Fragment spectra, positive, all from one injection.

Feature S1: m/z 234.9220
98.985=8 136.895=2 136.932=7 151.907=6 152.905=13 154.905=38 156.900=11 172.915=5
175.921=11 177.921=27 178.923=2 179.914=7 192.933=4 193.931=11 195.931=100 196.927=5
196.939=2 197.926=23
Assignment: Likely inorganic or metal-containing ion. Retention 11.6 min.

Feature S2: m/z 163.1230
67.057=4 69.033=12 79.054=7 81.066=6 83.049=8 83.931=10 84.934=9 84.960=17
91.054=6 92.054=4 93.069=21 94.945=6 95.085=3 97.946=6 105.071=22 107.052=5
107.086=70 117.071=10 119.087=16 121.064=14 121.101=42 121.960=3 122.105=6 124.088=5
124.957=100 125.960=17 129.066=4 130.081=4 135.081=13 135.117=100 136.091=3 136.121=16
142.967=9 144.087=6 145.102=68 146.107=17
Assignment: Ion formula probably C10H15N2+. Retention 5.2 min.

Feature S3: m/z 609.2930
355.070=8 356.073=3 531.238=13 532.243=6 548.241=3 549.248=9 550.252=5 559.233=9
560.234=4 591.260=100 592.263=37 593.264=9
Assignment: Likely siloxane background ion. A better scan would help confirm this. Retention 9.6 min.

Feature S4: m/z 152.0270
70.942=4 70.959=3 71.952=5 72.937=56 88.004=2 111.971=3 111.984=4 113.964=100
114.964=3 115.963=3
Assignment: Likely inorganic or metal-containing ion. Retention 4.3 min.

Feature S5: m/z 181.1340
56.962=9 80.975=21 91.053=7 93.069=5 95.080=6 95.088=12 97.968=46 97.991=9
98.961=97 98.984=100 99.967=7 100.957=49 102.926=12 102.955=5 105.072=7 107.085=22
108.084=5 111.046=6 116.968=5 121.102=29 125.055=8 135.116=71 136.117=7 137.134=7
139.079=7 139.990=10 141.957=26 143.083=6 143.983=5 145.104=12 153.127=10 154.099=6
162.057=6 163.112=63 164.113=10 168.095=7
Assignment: Ion formula probably C10H17N2O+. This ion alone may not settle the call. Retention 5.4 min.

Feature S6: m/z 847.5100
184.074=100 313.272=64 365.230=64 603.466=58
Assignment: Likely siloxane background ion. A better scan would help confirm this. Retention 9.7 min.

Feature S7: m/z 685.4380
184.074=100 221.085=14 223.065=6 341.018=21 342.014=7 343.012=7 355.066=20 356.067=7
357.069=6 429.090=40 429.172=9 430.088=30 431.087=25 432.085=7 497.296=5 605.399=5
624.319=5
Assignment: Likely siloxane background ion. A better scan would help confirm this. Retention 9.0 min.

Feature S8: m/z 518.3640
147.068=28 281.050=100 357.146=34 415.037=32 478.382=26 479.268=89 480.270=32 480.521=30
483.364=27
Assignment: Likely siloxane background ion. Retention 10.5 min.

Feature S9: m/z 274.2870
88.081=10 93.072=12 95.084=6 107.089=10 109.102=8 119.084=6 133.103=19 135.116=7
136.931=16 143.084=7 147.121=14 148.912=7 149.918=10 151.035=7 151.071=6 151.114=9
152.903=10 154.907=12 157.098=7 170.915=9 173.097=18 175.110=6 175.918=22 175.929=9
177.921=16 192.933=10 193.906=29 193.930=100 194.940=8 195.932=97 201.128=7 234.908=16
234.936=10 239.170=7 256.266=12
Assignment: Likely inorganic or metal-containing ion. Retention 5.4 min.

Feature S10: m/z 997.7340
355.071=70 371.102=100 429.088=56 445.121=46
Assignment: Likely siloxane background ion. Retention 11.5 min.

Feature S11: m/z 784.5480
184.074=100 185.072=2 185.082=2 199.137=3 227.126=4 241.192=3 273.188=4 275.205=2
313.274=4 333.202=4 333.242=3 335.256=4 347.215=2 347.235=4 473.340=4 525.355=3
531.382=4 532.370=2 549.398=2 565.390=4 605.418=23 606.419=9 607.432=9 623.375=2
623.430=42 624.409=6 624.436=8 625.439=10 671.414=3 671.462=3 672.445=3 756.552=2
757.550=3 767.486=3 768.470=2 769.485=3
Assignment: Ion formula probably C43H79NO9P+. Retention 7.6 min.
Peak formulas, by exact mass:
  m/z 625.439 C32H66O9P+
  m/z 623.430 C32H64O9P+
  m/z 607.432 C32H64O8P+
  m/z 605.418 C32H62O8P+
  m/z 184.074 C5H15NO4P+

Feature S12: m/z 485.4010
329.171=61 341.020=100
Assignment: Likely siloxane background ion. A better scan would help confirm this. Retention 10.8 min.

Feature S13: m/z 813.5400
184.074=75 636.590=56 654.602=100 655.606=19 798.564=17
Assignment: Likely siloxane background ion. A better scan would help confirm this. Retention 10.1 min.

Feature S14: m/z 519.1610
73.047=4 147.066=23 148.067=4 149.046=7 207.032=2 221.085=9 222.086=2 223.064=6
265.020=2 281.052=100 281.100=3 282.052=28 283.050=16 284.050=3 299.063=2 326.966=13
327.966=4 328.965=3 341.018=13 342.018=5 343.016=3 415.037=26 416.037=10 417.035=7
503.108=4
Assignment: Likely siloxane background ion. Retention 11.4 min.

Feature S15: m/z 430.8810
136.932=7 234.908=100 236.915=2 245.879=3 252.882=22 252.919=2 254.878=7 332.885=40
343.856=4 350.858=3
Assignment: Likely inorganic or metal-containing ion. Retention 11.6 min.

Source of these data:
Organism or sample type: Camellia sinensis
Sample metadata: material: green tea
Data set: Interlaboratory Comparison of Untargeted Mass Spectrometry Data Uncovers Underlying Causes for Variability
